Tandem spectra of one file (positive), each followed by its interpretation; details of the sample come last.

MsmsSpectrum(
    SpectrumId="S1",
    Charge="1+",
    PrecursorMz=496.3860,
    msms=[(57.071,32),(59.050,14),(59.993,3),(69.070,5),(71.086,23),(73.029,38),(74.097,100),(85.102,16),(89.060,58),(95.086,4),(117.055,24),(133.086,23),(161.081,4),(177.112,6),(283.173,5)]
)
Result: By mass alone: 117.055 C5H9O3+, 89.060 C4H9O2+, 85.102 C6H13+, 74.097 C4H12N+, 73.029 C3H5O2+, 69.070 C5H9+. RT 10.8 min.

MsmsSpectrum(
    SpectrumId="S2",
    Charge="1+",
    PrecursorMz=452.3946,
    msms=[(57.071,4),(71.086,3),(74.097,10),(85.101,1),(87.045,2),(89.060,100),(107.071,2),(130.086,2),(133.086,50),(151.097,4),(177.112,7),(195.123,3),(239.149,21,"C10H23O6+")]
)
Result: [M+NH4]+ of C24H50O6; probably CCCCCCCCCCCCCCOCCOCCOCCOCCOCCO or a near isomer. Class: Organooxygen compounds. RT 10.9 min.
Candidates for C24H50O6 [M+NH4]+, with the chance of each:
- CCCCCCCCCCCCCCOCCOCCOCCOCCOCCO: 74%
- something else: 26%

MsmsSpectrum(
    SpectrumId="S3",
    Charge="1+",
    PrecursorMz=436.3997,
    msms=[(57.070,10,"C4H9+"),(63.072,3),(71.086,2),(74.097,100),(76.043,3),(89.060,20),(107.071,3),(114.035,2),(133.086,10),(195.122,11,"C8H19O5+"),(386.223,3)]
)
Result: Best ion formula, uncertain: C24H54NO5+. Class: Organooxygen compounds. RT 10.9 min.

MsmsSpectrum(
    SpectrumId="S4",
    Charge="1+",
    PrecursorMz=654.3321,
    msms=[(57.071,16,"C4H9+"),(74.097,100),(83.050,5,"C5H7O+"),(147.117,4,"C11H15+"),(246.817,3),(337.024,10,"C11H15O8P2+"),(393.086,9),(467.202,4),(525.181,13,"C25H35O8P2+ (C8H19N lost)"),(581.241,19),(637.304,9)]
)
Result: Best ion formula, uncertain: C33H54NO8P2+. A better scan would help confirm this. RT 10.8 min.

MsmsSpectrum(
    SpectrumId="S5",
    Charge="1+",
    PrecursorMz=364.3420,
    msms=[(57.071,7,"C4H9+"),(71.086,6,"C5H11+"),(73.029,3),(74.097,9),(86.925,3),(89.060,100),(107.071,5,"C4H11O3+"),(130.087,4),(133.086,10),(151.097,58,"C6H15O4+")]
)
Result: [M+NH4]+ of C20H42O4; a weak lead is 2-[2-(2-tetradecoxyethoxy)ethoxy]ethanol, CCCCCCCCCCCCCCOCCOCCOCCO or something close to it. RT 10.9 min.
Candidates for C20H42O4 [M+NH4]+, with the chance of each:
- 2-[2-(2-tetradecoxyethoxy)ethoxy]ethanol, CCCCCCCCCCCCCCOCCOCCOCCO: 51%
- 2-[2-(2-tetradecan-2-yloxyethoxy)ethoxy]ethanol, CCCCCCCCCCCCC(C)OCCOCCOCCO: 5%
- something else: 44%

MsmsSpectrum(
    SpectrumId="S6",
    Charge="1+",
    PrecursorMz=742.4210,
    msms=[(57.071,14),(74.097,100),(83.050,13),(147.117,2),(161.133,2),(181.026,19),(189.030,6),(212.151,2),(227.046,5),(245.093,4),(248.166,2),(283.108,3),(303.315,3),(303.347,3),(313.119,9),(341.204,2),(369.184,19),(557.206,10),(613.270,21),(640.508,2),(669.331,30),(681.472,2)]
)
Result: By mass alone: 83.050 C5H7O+, 74.097 C4H12N+. RT 10.8 min.

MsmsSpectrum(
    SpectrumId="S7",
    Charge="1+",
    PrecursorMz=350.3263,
    msms=[(57.071,7,"C4H9+"),(71.086,9,"C5H11+"),(72.909,2),(74.097,4),(79.055,2),(85.102,3),(89.060,100),(107.070,3),(126.895,2),(133.086,11),(151.097,53,"C6H15O4+ (C13H29N lost)")]
)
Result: [M+NH4]+ of C19H40O4; a weak lead is 2-[2-(2-tridecoxyethoxy)ethoxy]ethanol, CCCCCCCCCCCCCOCCOCCOCCO or something close to it. Class: Organooxygen compounds. RT 10.7 min.
Candidates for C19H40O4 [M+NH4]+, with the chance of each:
- 2-[2-(2-tridecoxyethoxy)ethoxy]ethanol, CCCCCCCCCCCCCOCCOCCOCCO: 57%
- 2-[2-[2-(11-methyldodecoxy)ethoxy]ethoxy]ethanol, CC(C)CCCCCCCCCCOCCOCCOCCO: 7%
- something else: 36%

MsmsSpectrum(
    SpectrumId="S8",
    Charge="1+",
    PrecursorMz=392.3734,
    msms=[(53.003,5,"C3HO+"),(57.070,16,"C4H9+"),(71.086,8,"C5H11+"),(74.097,100),(89.060,67),(90.063,12),(107.071,7,"C4H11O3+"),(133.086,14),(134.090,7),(151.097,15,"C6H15O4+"),(195.122,8),(363.896,6),(373.177,7)]
)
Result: Best ion formula, uncertain: C22H50NO4+. Class: Organooxygen compounds. RT 10.9 min.

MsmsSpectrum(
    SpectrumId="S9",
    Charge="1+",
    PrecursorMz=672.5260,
    msms=[(57.071,4,"C4H9+"),(71.086,1),(74.097,27),(87.045,7,"C4H7O2+"),(89.060,100,"C4H9O2+"),(107.071,3),(130.086,1),(131.071,3),(133.086,49,"C6H13O3+"),(177.112,11,"C8H17O4+"),(220.093,3),(220.116,2),(303.317,1),(567.914,1)]
)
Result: Best ion formula, uncertain: C34H74NO11+. RT 10.8 min.

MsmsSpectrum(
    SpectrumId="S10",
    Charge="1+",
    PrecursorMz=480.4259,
    msms=[(57.071,11,"C4H9+"),(74.097,100),(89.060,21),(102.142,3),(133.086,10),(209.802,2),(217.929,13),(221.256,3),(239.150,6,"C10H23O6+"),(303.325,4),(338.897,2)]
)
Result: Best ion formula, uncertain: C26H58NO6+. Class: Organooxygen compounds. RT 10.9 min.

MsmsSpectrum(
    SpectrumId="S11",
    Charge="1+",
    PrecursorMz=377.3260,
    msms=[(57.071,5,"C4H9+"),(71.086,5,"C5H11+"),(85.102,3),(89.060,100),(107.071,8,"C4H11O3+"),(130.086,2),(133.086,33),(151.097,5,"C6H15O4+"),(177.112,4),(195.123,22,"C8H19O5+ (C13H26 lost)")]
)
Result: [M+H]+ of C21H44O5; a weak lead is 2-[2-[2-(2-tridecoxyethoxy)ethoxy]ethoxy]ethanol, CCCCCCCCCCCCCOCCOCCOCCOCCO or something close to it. Class: Organooxygen compounds. RT 10.7 min.
Candidates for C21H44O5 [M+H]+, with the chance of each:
- 2-[2-[2-(2-tridecoxyethoxy)ethoxy]ethoxy]ethanol, CCCCCCCCCCCCCOCCOCCOCCOCCO: 58%
- something else: 42%

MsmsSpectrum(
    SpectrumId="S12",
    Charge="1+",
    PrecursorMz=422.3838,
    msms=[(57.071,6,"C4H9+"),(74.097,37),(85.102,7,"C6H13+"),(87.045,13,"C4H7O2+"),(89.060,100),(90.063,9),(133.086,46),(134.090,9),(195.122,41,"C8H19O5+"),(208.232,5)]
)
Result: Best ion formula, uncertain: C23H52NO5+. Class: Organooxygen compounds. RT 10.7 min.

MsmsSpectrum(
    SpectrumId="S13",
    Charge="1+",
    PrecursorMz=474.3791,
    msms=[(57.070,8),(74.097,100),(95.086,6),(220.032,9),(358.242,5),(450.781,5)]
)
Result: Tentative formulas, best first: C26H52NO6+, score 0.81. Assuming C26H52NO6+: main product ions: 95.086 C7H11+, 74.097 C4H12N+, 57.070 C4H9+. RT 10.8 min.

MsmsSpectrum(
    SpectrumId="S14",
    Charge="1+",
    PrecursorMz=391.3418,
    msms=[(57.071,4),(71.086,4,"C5H11+"),(74.097,2),(75.044,2),(81.071,2),(85.102,2),(89.060,100),(93.071,2),(107.071,7,"C4H11O3+"),(109.102,2),(133.086,32),(151.097,4,"C6H15O4+"),(177.112,4),(177.167,2),(183.116,2),(195.123,21,"C8H19O5+ (C14H28 lost)"),(303.335,3)]
)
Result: [M+H]+ of C22H46O5; probably 2-[2-[2-(2-tetradecoxyethoxy)ethoxy]ethoxy]ethanol, CCCCCCCCCCCCCCOCCOCCOCCOCCO or a near isomer. RT 10.9 min.
Candidates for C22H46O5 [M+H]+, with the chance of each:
- 2-[2-[2-(2-tetradecoxyethoxy)ethoxy]ethoxy]ethanol, CCCCCCCCCCCCCCOCCOCCOCCOCCO: 72%
- something else: 28%

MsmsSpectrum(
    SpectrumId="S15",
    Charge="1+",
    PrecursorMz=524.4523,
    msms=[(57.070,10,"C4H9+"),(70.082,2),(74.097,100),(87.044,2),(89.060,5),(133.086,3),(148.826,2),(216.799,13),(295.770,2),(303.337,5),(361.899,2),(387.179,2),(462.687,2)]
)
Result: Best ion formula, uncertain: C28H62NO7+. A better scan would help confirm this. RT 10.9 min.

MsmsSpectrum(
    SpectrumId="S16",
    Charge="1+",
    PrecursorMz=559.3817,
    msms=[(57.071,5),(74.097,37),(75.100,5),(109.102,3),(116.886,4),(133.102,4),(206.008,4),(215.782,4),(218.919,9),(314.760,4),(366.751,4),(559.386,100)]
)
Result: The ion is C28H56NaO9+. This ion alone may not settle the call. RT 10.7 min.

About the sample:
Source given for the study: environmental samples
Mass spectrometer: Q Exactive HF
Preparation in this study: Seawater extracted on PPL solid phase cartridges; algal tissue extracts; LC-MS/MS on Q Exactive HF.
Extract: PPL solid phase extraction
Water position: Benthos
Material: seawater dissolved organic matter
Setting: kelp forest site 1
Study: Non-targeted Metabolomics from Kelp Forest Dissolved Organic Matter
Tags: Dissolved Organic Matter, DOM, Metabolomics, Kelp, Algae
